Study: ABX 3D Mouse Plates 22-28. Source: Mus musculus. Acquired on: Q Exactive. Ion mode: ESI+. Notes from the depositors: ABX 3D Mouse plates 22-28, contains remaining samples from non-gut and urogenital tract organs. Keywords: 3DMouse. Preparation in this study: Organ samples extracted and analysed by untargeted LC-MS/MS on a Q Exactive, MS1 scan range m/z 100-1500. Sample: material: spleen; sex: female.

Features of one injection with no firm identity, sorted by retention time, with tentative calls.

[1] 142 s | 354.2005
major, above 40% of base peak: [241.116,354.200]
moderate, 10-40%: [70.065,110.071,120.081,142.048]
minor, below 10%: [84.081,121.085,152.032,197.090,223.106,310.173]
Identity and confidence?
C15H29N3NaO5+; most likely C15H29N3O5 as [M+Na]+. No structure assigned. Likely class: Polypeptides. Confidence 0.89.
Ranked candidates for C15H29N3O5 [M+Na]+: Val-Thr-Ile, CCC(C)C(NC(=O)C(NC(=O)C(N)C(C)C)C(C)O)C(=O)O 0.11; Val-Thr-Leu, CC(C)CC(NC(=O)C(NC(=O)C(N)C(C)C)C(C)O)C(=O)O 0.03; not listed 0.86
Fragment ions: m/z 70.065 C4H8N+; m/z 84.081 C5H10N+; m/z 110.071 C5H8N3+; m/z 120.081 C8H10N+; m/z 142.048 C4H9NNaO3+; m/z 152.032 C5H7NNaO3+; m/z 197.090 C7H14N2NaO3+; m/z 223.106 C9H16N2NaO3+; m/z 241.116 C9H18N2NaO4+; m/z 310.173 C13H25N3NaO4+ loss of C2H4O; m/z 354.200 precursor

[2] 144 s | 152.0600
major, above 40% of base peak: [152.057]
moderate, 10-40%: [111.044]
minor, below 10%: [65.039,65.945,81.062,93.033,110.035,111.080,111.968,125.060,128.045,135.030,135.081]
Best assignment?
Small ions: 111.044 C6H7O2+. No confident formula. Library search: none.

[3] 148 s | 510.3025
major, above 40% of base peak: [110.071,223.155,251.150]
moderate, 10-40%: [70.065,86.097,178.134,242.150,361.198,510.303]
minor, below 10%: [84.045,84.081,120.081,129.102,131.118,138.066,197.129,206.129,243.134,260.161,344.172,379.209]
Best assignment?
C23H40N7O6+; most likely C23H39N7O6 as [M+H]+. No structure assigned. Confidence 0.76.
Fragment ions: m/z 70.065 C4H8N+; m/z 84.045 C4H6NO+; m/z 84.081 C5H10N+; m/z 86.097 C5H12N+; m/z 110.071 C5H8N3+; m/z 120.081 C8H10N+; m/z 129.102 C6H13N2O+; m/z 131.118 C6H15N2O+; m/z 138.066 C6H8N3O+; m/z 178.134 C10H16N3+; m/z 197.129 C10H17N2O2+; m/z 206.129 C11H16N3O+; m/z 223.155 C11H19N4O+; m/z 242.150 C11H20N3O3+; m/z 243.134 C11H19N2O4+; m/z 361.198 C17H25N6O3+; m/z 379.209 C17H27N6O4+; m/z 510.303 precursor

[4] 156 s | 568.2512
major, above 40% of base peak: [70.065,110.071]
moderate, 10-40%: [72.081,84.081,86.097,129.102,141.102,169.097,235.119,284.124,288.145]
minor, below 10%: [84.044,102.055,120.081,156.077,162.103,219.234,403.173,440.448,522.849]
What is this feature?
C27H34N7O7+; most likely C27H33N7O7 as [M+H]+. No structure assigned. Confidence 0.83.
Ranked candidates for C27H33N7O7 [M+H]+: CC1NC(=O)C2CCCN2C(=O)C(Cc2cnc[nH]2)NC(=O)C(Cc2ccccc2)NC(=O)C(CC(=O)O)NC1=O (in silico) 0.17; not listed 0.83
Fragment ions: m/z 70.065 C4H8N+; m/z 72.081 C4H10N+; m/z 84.044 C4H6NO+; m/z 84.081 C5H10N+; m/z 86.097 C5H12N+; m/z 102.055 C4H8NO2+; m/z 110.071 C5H8N3+; m/z 120.081 C8H10N+; m/z 129.102 C6H13N2O+; m/z 141.102 C7H13N2O+; m/z 156.077 C6H10N3O2+; m/z 162.103 C9H12N3+; m/z 169.097 C8H13N2O2+; m/z 235.119 C11H15N4O2+; m/z 403.173 C18H23N6O5+

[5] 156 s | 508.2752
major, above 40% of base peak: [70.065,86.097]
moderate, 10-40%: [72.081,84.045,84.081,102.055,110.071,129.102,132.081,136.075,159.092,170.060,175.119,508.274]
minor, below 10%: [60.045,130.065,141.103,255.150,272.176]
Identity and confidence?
Ion formula probably C24H38N5O7+. A better scan would help confirm this. Confidence 0.75.
Fragment ions: m/z 60.045 C2H6NO+; m/z 70.065 C4H8N+; m/z 72.081 C4H10N+; m/z 84.045 C4H6NO+; m/z 84.081 C5H10N+; m/z 86.097 C5H12N+; m/z 102.055 C4H8NO2+; m/z 110.071 C5H8N3+; m/z 129.102 C6H13N2O+; m/z 130.065 C9H8N+; m/z 132.081 C9H10N+; m/z 136.075 C8H10NO+; m/z 141.103 C7H13N2O+; m/z 159.092 C10H11N2+; m/z 170.060 C11H8NO+; m/z 175.119 C6H15N4O2+; m/z 255.150 C16H19N2O+; m/z 272.176 C16H22N3O+; m/z 508.274 precursor

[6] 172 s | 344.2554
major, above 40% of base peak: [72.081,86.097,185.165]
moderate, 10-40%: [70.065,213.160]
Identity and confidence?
[M+H]+ of C17H33N3O4; a weak lead is Val-Leu-Ile, CCC(C)C(NC(=O)C(CC(C)C)NC(=O)C(N)C(C)C)C(=O)O or something close to it. Likely class: Polypeptides. Confidence 0.52.
Ranked candidates for C17H33N3O4 [M+H]+: Val-Ile-Ile, CCC(C)C(NC(=O)C(NC(=O)C(N)C(C)C)C(C)CC)C(=O)O 0.06; Val-Ile-Leu, CCC(C)C(NC(=O)C(N)C(C)C)C(=O)NC(CC(C)C)C(=O)O 0.04; Val-Leu-Ile, CCC(C)C(NC(=O)C(CC(C)C)NC(=O)C(N)C(C)C)C(=O)O 0.03; not listed 0.87
Fragment ions: m/z 70.065 C4H8N+; m/z 72.081 C4H10N+; m/z 86.097 C5H12N+; m/z 185.165 C10H21N2O+; m/z 213.160 C11H21N2O2+

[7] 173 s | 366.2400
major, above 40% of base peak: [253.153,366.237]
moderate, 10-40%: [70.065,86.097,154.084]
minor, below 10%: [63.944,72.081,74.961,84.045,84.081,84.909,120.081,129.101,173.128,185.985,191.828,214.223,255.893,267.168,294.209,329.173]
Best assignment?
Small ions: 120.081 C8H10N+, 86.097 C5H12N+, 84.081 C5H10N+, 84.045 C4H6NO+, 72.081 C4H10N+, 70.065 C4H8N+. Possible markers: 86.097 (leucine or isoleucine immonium), 70.065 (proline immonium). No confident formula. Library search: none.

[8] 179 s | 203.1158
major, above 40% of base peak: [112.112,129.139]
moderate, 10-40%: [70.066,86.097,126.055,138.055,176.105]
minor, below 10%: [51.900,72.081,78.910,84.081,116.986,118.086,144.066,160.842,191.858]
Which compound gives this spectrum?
The ion is C10H16N2NaO+. Another ion of the same compound would help confirm this. Much of the strong signal is not assigned to this ion.

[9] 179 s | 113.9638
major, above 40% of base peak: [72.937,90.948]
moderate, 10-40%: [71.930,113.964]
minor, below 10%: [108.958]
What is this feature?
Likely inorganic or metal-containing ion. Confidence 0.80.

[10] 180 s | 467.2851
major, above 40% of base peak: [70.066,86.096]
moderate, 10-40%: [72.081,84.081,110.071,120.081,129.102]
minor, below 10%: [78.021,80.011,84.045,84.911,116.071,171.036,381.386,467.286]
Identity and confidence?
Ion formula probably C21H40N4NaO6+. Confidence 0.69.
Fragment ions: m/z 70.066 C4H8N+; m/z 72.081 C4H10N+; m/z 80.011 C2H3NNaO+; m/z 84.045 C4H6NO+; m/z 84.081 C5H10N+; m/z 86.096 C5H12N+; m/z 110.071 C5H8N3+; m/z 116.071 C5H10NO2+; m/z 120.081 C8H10N+; m/z 129.102 C6H13N2O+; m/z 467.286 precursor

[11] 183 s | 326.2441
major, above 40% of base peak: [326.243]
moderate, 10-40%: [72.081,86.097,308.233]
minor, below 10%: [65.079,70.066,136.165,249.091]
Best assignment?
Ion formula probably C17H32N3O3+. Confidence 0.62.
Fragment ions: m/z 70.066 C4H8N+; m/z 72.081 C4H10N+; m/z 86.097 C5H12N+; m/z 308.233 C17H30N3O2+ loss of H2O; m/z 326.243 precursor

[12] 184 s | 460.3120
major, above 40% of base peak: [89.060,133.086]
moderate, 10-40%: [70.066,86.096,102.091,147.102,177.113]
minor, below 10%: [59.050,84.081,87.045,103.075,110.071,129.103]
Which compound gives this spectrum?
C20H46NO10+; most likely C20H42O10 as [M+NH4]+. No structure assigned. Likely class: Organooxygen compounds. Confidence 0.78.
Ranked candidates for C20H42O10 [M+NH4]+: PEG-10EO, CCOCCOCCOCCOCCOCCOCCOCCOCCOCCO 0.30; OCCOCCOCCOCCOCCCCOCCOCCOCCOCCO 0.28; not listed 0.42
Fragment ions: m/z 59.050 C3H7O+; m/z 87.045 C4H7O2+; m/z 89.060 C4H9O2+; m/z 103.075 C5H11O2+; m/z 133.086 C6H13O3+; m/z 147.102 C7H15O3+; m/z 177.113 C8H17O4+

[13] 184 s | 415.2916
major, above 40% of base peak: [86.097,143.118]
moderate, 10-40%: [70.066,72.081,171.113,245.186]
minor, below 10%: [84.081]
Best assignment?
[M+H]+ of C20H38N4O5; a weak lead is CC(C)CC(NC(=O)C(CC(C)C)NC(=O)C(NC(=O)C(C)N)C(C)C)C(=O)O or something close to it. Likely class: Polypeptides. Confidence 0.51.
Fragment ions: m/z 70.066 C4H8N+; m/z 72.081 C4H10N+; m/z 84.081 C5H10N+; m/z 86.097 C5H12N+; m/z 143.118 C7H15N2O+; m/z 171.113 C8H15N2O2+; m/z 245.186 C12H25N2O3+

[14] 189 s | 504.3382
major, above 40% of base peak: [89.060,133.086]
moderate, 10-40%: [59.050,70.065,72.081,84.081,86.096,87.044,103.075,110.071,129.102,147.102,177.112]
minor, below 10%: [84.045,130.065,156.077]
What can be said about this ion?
Ion formula probably C22H50NO11+. Confidence 0.70.
Fragment ions: m/z 59.050 C3H7O+; m/z 87.044 C4H7O2+; m/z 89.060 C4H9O2+; m/z 103.075 C5H11O2+; m/z 133.086 C6H13O3+; m/z 147.102 C7H15O3+; m/z 177.112 C8H17O4+

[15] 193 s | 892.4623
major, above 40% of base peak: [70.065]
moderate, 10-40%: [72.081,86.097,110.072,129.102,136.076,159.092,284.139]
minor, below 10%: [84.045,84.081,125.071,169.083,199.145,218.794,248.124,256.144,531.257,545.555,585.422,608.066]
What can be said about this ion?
[M+H]+ of C44H61N9O11; a weak lead is CC(C)C(N)C(=O)NC(C(=O)NC(Cc1ccc(O)cc1)C(=O)N1CCCC1C(=O)NC(Cc1c[nH]c2ccccc12)C(=O)NC(C(=O)NC(CCC(N)=O)C(=O)O)C(C)O)C(C)C or something close to it. Confidence 0.58.
Ranked candidates for C44H61N9O11 [M+H]+: CC(C)C(N)C(=O)NC(C(=O)NC(Cc1ccc(O)cc1)C(=O)N1CCCC1C(=O)NC(Cc1c[nH]c2ccccc12)C(=O)NC(C(=O)NC(CCC(N)=O)C(=O)O)C(C)O)C(C)C 0.58; not listed 0.42
Fragment ions: m/z 70.065 C4H8N+; m/z 72.081 C4H10N+; m/z 84.045 C4H6NO+; m/z 84.081 C5H10N+; m/z 86.097 C5H12N+; m/z 110.072 C5H8N3+; m/z 125.071 C6H9N2O+; m/z 129.102 C6H13N2O+; m/z 136.076 C8H10NO+; m/z 159.092 C10H11N2+; m/z 248.124 C9H18N3O5+; m/z 256.144 C15H18N3O+; m/z 284.139 C16H18N3O2+

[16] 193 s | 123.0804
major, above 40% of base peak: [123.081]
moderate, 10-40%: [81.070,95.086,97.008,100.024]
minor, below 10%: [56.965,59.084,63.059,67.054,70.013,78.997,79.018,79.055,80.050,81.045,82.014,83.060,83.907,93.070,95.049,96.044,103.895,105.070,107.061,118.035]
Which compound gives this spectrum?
C8H11O+; most likely C8H10O as [M+H]+. No structure assigned.

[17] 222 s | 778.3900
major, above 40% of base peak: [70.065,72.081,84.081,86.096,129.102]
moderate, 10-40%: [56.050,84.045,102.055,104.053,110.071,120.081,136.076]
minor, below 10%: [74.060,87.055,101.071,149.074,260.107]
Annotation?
Small ions: 136.076 C8H10NO+, 129.102 C6H13N2O+, 120.081 C8H10N+, 110.071 C5H8N3+, 102.055 C4H8NO2+, 101.071 C4H9N2O+, 86.096 C5H12N+, 84.081 C5H10N+, 84.045 C4H6NO+, 74.060 C3H8NO+, 72.081 C4H10N+, 70.065 C4H8N+, 56.050 C3H6N+. Possible markers: 120.081 (phenylalanine immonium), 110.071 (histidine immonium), 86.096 (leucine or isoleucine immonium). No confident formula. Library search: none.

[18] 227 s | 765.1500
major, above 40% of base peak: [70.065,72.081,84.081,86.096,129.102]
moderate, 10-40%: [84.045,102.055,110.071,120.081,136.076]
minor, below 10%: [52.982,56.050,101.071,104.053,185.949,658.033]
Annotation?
Small ions: 129.102 C6H13N2O+, 120.081 C8H10N+, 110.071 C5H8N3+, 102.055 C4H8NO2+, 101.071 C4H9N2O+, 86.096 C5H12N+, 84.081 C5H10N+, 84.045 C4H6NO+, 72.081 C4H10N+, 70.065 C4H8N+, 56.050 C3H6N+. Possible markers: 120.081 (phenylalanine immonium), 110.071 (histidine immonium), 86.096 (leucine or isoleucine immonium). No confident formula. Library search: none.

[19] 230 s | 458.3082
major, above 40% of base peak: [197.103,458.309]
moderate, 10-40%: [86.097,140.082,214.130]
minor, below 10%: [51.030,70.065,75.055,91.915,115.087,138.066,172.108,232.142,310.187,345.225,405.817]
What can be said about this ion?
C20H40N7O5+; most likely C20H39N7O5 as [M+H]+. No structure assigned. Confidence 0.83.
Fragment ions: m/z 70.065 C4H8N+; m/z 75.055 C2H7N2O+; m/z 86.097 C5H12N+; m/z 115.087 C5H11N2O+; m/z 138.066 C6H8N3O+; m/z 140.082 C6H10N3O+; m/z 172.108 C7H14N3O2+; m/z 197.103 C8H13N4O2+; m/z 214.130 C8H16N5O2+; m/z 310.187 C14H24N5O3+; m/z 345.225 C14H29N6O4+; m/z 458.309 precursor
